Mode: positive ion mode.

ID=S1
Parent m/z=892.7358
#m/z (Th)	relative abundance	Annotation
547.485	40	C39H63O+
569.481	13	C37H63NO3+•
571.514	46
573.495	94
597.507	33	C36H69O6+
619.490	22	C38H67O6+
621.499	19
627.547	14	C45H71O+
874.999	23
875.768	100
$$$$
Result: Composition C57H98NO6+; not identified further. Retention time: 26.6 min.

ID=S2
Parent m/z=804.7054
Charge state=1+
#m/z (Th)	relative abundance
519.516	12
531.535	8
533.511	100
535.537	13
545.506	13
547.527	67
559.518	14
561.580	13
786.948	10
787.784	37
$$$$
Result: Best ion formula, uncertain: C50H94NO6+. Retention time: 26.7 min.

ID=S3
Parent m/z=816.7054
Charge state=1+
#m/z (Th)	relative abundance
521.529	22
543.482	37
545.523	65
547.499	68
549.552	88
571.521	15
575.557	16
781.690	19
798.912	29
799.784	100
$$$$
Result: Best ion formula, uncertain: C51H94NO6+. Retention time: 26.7 min.

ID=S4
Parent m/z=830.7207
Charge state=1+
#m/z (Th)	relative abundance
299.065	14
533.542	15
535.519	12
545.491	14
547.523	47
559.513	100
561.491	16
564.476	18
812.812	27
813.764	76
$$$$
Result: Best ion formula, uncertain: C52H96NO6+. Retention time: 26.7 min.

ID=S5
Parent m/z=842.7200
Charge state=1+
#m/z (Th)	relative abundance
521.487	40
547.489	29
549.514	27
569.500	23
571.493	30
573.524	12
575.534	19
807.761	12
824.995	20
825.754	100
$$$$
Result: Best ion formula, uncertain: C53H96NO6+. Some main peaks are unassigned, so the spectrum may be mixed. Retention time: 26.8 min.

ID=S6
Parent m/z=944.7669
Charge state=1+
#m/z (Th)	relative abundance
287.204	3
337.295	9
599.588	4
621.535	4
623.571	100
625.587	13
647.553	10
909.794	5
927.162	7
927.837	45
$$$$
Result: Best ion formula, uncertain: C61H102NO6+. Retention time: 26.8 min.

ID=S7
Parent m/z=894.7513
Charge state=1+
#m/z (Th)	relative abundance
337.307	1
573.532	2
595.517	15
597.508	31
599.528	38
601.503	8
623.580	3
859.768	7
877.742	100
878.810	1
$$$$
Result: Best ion formula, uncertain: C57H100NO6+. Some main peaks are unassigned, so the spectrum may be mixed. Retention time: 26.8 min.

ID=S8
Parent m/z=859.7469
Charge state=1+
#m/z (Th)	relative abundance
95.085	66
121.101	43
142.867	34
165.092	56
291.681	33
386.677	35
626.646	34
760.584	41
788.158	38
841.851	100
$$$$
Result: Best ion formula, uncertain: C53H99N2O6+. Another ion of the same compound would help confirm this. Retention time: 26.8 min.

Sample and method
Source given for the study: soil microbial community
Instrument: LTQ Orbitrap Velos Pro
Time: 90 min after wet-up
Material: arid grassland soil
Treatment: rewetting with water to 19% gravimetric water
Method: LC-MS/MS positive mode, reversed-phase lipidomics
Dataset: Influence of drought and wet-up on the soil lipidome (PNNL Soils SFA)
Keywords: soil lipidomics, drought, wet-up
